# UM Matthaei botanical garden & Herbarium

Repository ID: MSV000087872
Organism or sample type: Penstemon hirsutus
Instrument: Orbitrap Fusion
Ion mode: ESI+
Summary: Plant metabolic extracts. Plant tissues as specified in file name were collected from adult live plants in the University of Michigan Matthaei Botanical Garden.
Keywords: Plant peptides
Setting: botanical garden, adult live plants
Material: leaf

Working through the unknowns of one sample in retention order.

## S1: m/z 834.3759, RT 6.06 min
* 79.055/3
* 91.055/3
* 93.034/3
* 93.070/3
* 107.086/10 (C8H11+)
* 109.102/7 (C8H13+)
* 117.070/8 (C9H9+)
* 119.086/3
* 121.101/5
* 129.070/4 (C10H9+)
* 133.065/5 (C9H9O+)
* 135.081/28
* 137.096/6 (C9H13O+)
* 145.065/17 (C10H9O+)
* 147.081/20
* 149.097/2
* 163.075/100
* 165.091/11
* 181.086/6 (C10H13O3+)
* 183.102/3
* 265.143/3
* 327.159/36 (C20H23O4+)
* 344.187/2
* 345.170/73 (C20H25O5+)
Annotation?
Likely formula C38H56O19 ([M+NH4]+, ion C38H60NO19+). This scan alone may not settle the call. (p = 0.85)

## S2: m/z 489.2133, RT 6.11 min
* 69.034/14 (C4H5O+)
* 79.055/9 (C6H7+)
* 81.034/22 (C5H5O+)
* 81.071/7 (C6H9+)
* 91.055/6 (C7H7+)
* 93.070/18 (C7H9+)
* 99.045/14 (C5H7O2+)
* 105.070/9 (C8H9+)
* 107.050/10 (C7H7O+)
* 107.086/32 (C8H11+)
* 109.102/32 (C8H13+)
* 117.070/24 (C9H9+)
* 119.086/13 (C9H11+)
* 121.101/30
* 127.039/39 (C6H7O3+)
* 133.065/9 (C9H9O+)
* 135.081/54
* 137.096/23 (C9H13O+)
* 145.065/25 (C10H9O+)
* 147.081/18
* 149.096/14
* 163.075/100
* 165.091/18
* 173.045/23 (C7H9O5+)
* 181.086/10 (C10H13O3+)
* 307.118/33 (C16H19O6+)
* 309.133/6 (C16H21O6+)
* 489.211/13 (C26H33O9+ (precursor))
Identity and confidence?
Ion formula probably C26H33O9+. (p = 0.84)

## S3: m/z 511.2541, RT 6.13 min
* 79.055/5 (C6H7+)
* 81.071/3
* 83.050/4
* 91.055/3
* 93.034/3
* 93.070/13 (C7H9+)
* 97.065/6 (C6H9O+)
* 105.070/3
* 107.086/16 (C8H11+)
* 117.070/8 (C9H9+)
* 119.086/6 (C9H11+)
* 121.102/30
* 123.117/5 (C9H15+)
* 135.081/42
* 145.065/3
* 149.096/12
* 153.091/12 (C9H13O2+)
* 157.050/5 (C7H9O4+)
* 163.075/38
* 165.091/13
* 167.107/4
* 181.086/100 (C10H13O3+)
* 199.097/4
* 291.122/3
* 309.134/16 (C16H21O6+)
* 327.143/3
* 329.175/9 (C20H25O4+)
* 347.187/3
Which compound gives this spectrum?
Likely formula C26H38O10 ([M+H]+, ion C26H39O10+). (p = 0.86)

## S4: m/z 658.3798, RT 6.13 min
* 93.070/12 (C7H9+)
* 95.086/6 (C7H11+)
* 105.070/4
* 107.086/13 (C8H11+)
* 117.070/3
* 121.101/100
* 122.105/34
* 123.117/11 (C9H15+)
* 124.120/4
* 125.060/7 (C7H9O2+)
* 127.039/4
* 135.081/15
* 139.112/6 (C9H15O+)
* 149.096/36
* 150.100/14
* 163.075/21
* 167.107/22
* 168.110/9
* 179.070/3
* 181.086/52 (C10H13O3+)
* 265.142/4
* 294.142/4
* 311.146/7
* 312.152/7
* 329.176/24 (C20H25O4+)
* 330.162/6
* 347.186/10 (C20H27O5+)
* 392.243/6 (C22H34NO5+)
Best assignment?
Likely formula C33H52O12 ([M+NH4]+, ion C33H56NO12+). Likely class: Steroids and steroid derivatives. This scan alone may not settle the call. (p = 0.91)

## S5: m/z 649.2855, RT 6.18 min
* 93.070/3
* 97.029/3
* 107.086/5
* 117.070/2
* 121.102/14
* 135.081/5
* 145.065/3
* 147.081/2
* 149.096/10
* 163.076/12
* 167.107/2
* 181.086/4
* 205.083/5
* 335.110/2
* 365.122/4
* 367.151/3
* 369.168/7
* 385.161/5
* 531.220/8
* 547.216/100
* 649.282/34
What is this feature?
Ranked ion formulas (unconfirmed): C31H46NaO13+ (100% of fragment height). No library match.

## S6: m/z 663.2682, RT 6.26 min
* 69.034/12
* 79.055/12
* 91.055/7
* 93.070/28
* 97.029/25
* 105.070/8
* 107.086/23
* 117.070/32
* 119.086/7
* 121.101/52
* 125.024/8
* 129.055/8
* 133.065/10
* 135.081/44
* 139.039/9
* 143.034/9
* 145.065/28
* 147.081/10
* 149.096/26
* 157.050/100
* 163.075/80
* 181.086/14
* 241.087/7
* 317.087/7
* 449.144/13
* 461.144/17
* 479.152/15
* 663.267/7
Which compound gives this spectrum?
Low-mass fragments fit 129.055 C6H9O3+, 125.024 C6H5O3+, 119.086 C9H11+, 117.070 C9H9+, 107.086 C8H11+, 105.070 C8H9+, 97.029 C5H5O2+, 93.070 C7H9+, 91.055 C7H7+, 79.055 C6H7+, 69.034 C4H5O+. No formula scored well. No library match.

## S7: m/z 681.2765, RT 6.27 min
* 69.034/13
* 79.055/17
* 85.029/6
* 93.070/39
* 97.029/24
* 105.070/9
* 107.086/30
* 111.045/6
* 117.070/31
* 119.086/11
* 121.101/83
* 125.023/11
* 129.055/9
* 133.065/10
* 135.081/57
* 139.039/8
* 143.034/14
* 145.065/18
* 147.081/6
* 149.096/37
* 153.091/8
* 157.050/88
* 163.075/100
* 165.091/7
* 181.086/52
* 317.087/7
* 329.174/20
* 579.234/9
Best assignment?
Ranked ion formulas (unconfirmed): C33H45O15+ (97% of fragment height). Top candidate: [M+H]+ of C33H44O15. If C33H45O15+: main product ions: 329.174 C20H25O4+, 317.087 C13H17O9+, 181.086 C10H13O3+, 157.050 C7H9O4+, 153.091 C9H13O2+, 145.065 C10H9O+, 143.034 C6H7O4+, 139.039 C7H7O3+, 133.065 C9H9O+, 129.055 C6H9O3+, 125.023 C6H5O3+, 119.086 C9H11+, 117.070 C9H9+, 111.045 C6H7O2+, 107.086 C8H11+, 105.070 C8H9+, 97.029 C5H5O2+, 93.070 C7H9+, 85.029 C4H5O2+, 79.055 C6H7+, 69.034 C4H5O+. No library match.

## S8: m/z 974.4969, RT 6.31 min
* 79.055/7 (C6H7+)
* 81.071/5 (C6H9+)
* 93.070/19 (C7H9+)
* 105.070/5 (C8H9+)
* 107.086/28 (C8H11+)
* 117.070/14 (C9H9+)
* 119.086/4 (C9H11+)
* 121.066/5 (C8H9O+)
* 121.102/100
* 123.117/7 (C9H15+)
* 135.081/37
* 145.065/8 (C10H9O+)
* 147.081/6
* 149.096/91
* 153.091/7 (C9H13O2+)
* 163.075/75
* 165.091/6
* 167.107/29
* 181.086/86 (C10H13O3+)
* 293.138/4 (C16H21O5+)
* 297.185/6 (C20H25O2+)
* 311.147/12
* 329.176/68 (C20H25O4+)
* 347.184/5 (C20H27O5+)
* 491.230/9 (C26H35O9+)
* 495.276/7 (C30H39O6+)
* 639.315/5
* 657.327/6
What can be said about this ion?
Ion formula probably C47H76NO20+. (p = 0.52).
Possible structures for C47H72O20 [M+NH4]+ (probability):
CC1(C)CCC2(C(=O)O)C(O)CC3(C)C(=CCC4C5(C)CCC(OC6OC(C(=O)O)C(O)C(OC7OCC(O)C(O)C7OC7OC(CO)C(O)C(O)C7O)C6O)C(C)(C=O)C5CCC43C)C2C1, p=0.13
Betavulgaroside III, CC1(C)CCC2(C(=O)OC3OC(CO)C(O)C(O)C3O)CCC3(C)C(=CCC4C5(C)CCC(OC6OC(C(=O)O)C(O)C(OC(OCC(=O)O)C(O)C(=O)O)C6O)C(C)(C)C5CCC43C)C2C1, p=0.06
something else, p=0.81

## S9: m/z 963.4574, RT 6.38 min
* 369.152/4 (C16H26NaO8+)
* 535.252/17
* 697.320/8 (C36H50NaO12+)
* 699.335/15
* 715.330/10
* 861.389/89
* 963.457/100 (C47H72NaO19+ (precursor))
Best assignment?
Ion formula probably C47H72NaO19+. (p = 0.69)

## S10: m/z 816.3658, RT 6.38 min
* 91.055/4
* 93.034/3
* 93.071/3
* 105.071/2
* 107.086/11 (C8H11+)
* 109.102/6 (C8H13+)
* 117.070/7 (C9H9+)
* 119.086/4
* 121.102/3
* 129.070/6 (C10H9+)
* 133.065/5 (C9H9O+)
* 135.081/26
* 137.096/6 (C9H13O+)
* 145.065/21 (C10H9O+)
* 147.081/27
* 153.091/2
* 157.050/3
* 161.059/2
* 163.075/100
* 165.091/10
* 181.086/4
* 265.143/3
* 297.150/2
* 315.160/2
* 327.159/44 (C20H23O4+)
* 344.186/3
* 345.170/75 (C20H25O5+)
Best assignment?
Ion formula probably C38H58NO18+. (p = 0.57)

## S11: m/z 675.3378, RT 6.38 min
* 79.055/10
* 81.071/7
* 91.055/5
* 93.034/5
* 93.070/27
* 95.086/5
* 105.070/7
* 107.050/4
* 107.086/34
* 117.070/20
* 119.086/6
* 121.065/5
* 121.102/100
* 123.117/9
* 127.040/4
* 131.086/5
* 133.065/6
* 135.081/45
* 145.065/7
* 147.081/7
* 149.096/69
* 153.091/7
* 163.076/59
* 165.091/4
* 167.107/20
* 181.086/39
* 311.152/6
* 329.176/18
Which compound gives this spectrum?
Ranked ion formulas (unconfirmed): C36H51O12+ (97% of fragment height). Top candidate: [M+H]+ of C36H50O12. If C36H51O12+: fragments: 329.176 C20H25O4+, 181.086 C10H13O3+, 153.091 C9H13O2+, 145.065 C10H9O+, 133.065 C9H9O+, 131.086 C10H11+, 127.040 C6H7O3+, 123.117 C9H15+, 121.065 C8H9O+, 119.086 C9H11+, 117.070 C9H9+, 107.086 C8H11+, 107.050 C7H7O+, 105.070 C8H9+, 95.086 C7H11+, 93.070 C7H9+, 93.034 C6H5O+, 91.055 C7H7+, 81.071 C6H9+, 79.055 C6H7+. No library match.

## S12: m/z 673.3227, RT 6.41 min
* 79.055/13 (C6H7+)
* 81.070/14 (C6H9+)
* 91.055/8 (C7H7+)
* 93.034/7 (C6H5O+)
* 93.070/35 (C7H9+)
* 95.086/7 (C7H11+)
* 97.029/8 (C5H5O2+)
* 105.070/11 (C8H9+)
* 107.049/7 (C7H7O+)
* 107.086/39 (C8H11+)
* 117.070/26 (C9H9+)
* 119.086/10 (C9H11+)
* 121.065/9 (C8H9O+)
* 121.102/100
* 123.117/16 (C9H15+)
* 133.065/11 (C9H9O+)
* 135.081/58
* 137.096/7 (C9H13O+)
* 145.065/15 (C10H9O+)
* 147.044/9 (C9H7O2+)
* 147.081/14
* 149.096/77
* 163.076/77
* 165.091/15
* 167.107/10
* 181.086/35 (C10H13O3+)
* 275.200/8 (C18H27O2+)
* 329.176/8 (C20H25O4+)
What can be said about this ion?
Ion formula probably C36H49O12+. (p = 0.72)

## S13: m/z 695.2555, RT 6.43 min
* 55.019/8 (C3H3O+)
* 79.055/13 (C6H7+)
* 91.055/9 (C7H7+)
* 93.034/5 (C6H5O+)
* 93.070/30 (C7H9+)
* 97.029/16 (C5H5O2+)
* 105.070/8 (C8H9+)
* 107.050/5 (C7H7O+)
* 107.086/37 (C8H11+)
* 115.039/7 (C5H7O3+)
* 117.070/35 (C9H9+)
* 119.086/9 (C9H11+)
* 121.101/62
* 131.049/10 (C9H7O+)
* 133.065/8 (C9H9O+)
* 135.081/62
* 143.034/15 (C6H7O4+)
* 145.065/29 (C10H9O+)
* 147.080/5
* 149.096/31
* 153.091/11 (C9H13O2+)
* 161.045/9 (C6H9O5+)
* 163.075/100
* 167.107/6
* 181.086/48 (C10H13O3+)
* 329.176/13 (C20H25O4+)
* 497.130/5 (C22H25O13+)
* 509.129/14 (C23H25O13+)
Annotation?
Ion formula probably C33H43O16+. (p = 0.72)

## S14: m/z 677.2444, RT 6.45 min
* 55.019/10 (C3H3O+)
* 79.055/13 (C6H7+)
* 81.070/10 (C6H9+)
* 91.055/7 (C7H7+)
* 93.070/54 (C7H9+)
* 97.029/29 (C5H5O2+)
* 105.070/9 (C8H9+)
* 107.086/29 (C8H11+)
* 115.039/15 (C5H7O3+)
* 117.070/68 (C9H9+)
* 119.086/9 (C9H11+)
* 121.065/7 (C8H9O+)
* 121.102/84
* 123.117/16 (C9H15+)
* 131.086/8 (C10H11+)
* 133.065/13 (C9H9O+)
* 135.081/44
* 143.034/19 (C6H7O4+)
* 145.065/50 (C10H9O+)
* 147.081/6
* 149.096/55
* 151.112/8 (C10H15O+)
* 161.045/9 (C6H9O5+)
* 163.076/100
* 167.107/14
* 181.086/24 (C10H13O3+)
* 349.200/10 (C20H29O5+)
* 677.248/7 (C33H41O15+ (precursor))
Identity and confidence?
Ion formula probably C33H41O15+. (p = 0.59)

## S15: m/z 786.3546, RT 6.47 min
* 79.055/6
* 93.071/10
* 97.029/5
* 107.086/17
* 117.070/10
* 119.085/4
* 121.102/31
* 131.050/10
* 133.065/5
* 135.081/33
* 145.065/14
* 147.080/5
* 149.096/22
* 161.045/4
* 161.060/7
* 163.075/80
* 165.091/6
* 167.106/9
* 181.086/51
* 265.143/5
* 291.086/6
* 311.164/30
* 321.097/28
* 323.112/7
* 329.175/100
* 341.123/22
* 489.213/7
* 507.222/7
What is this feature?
Low-mass fragments fit 117.070 C9H9+, 107.086 C8H11+, 93.071 C7H9+, 79.055 C6H7+. No formula scored well. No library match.
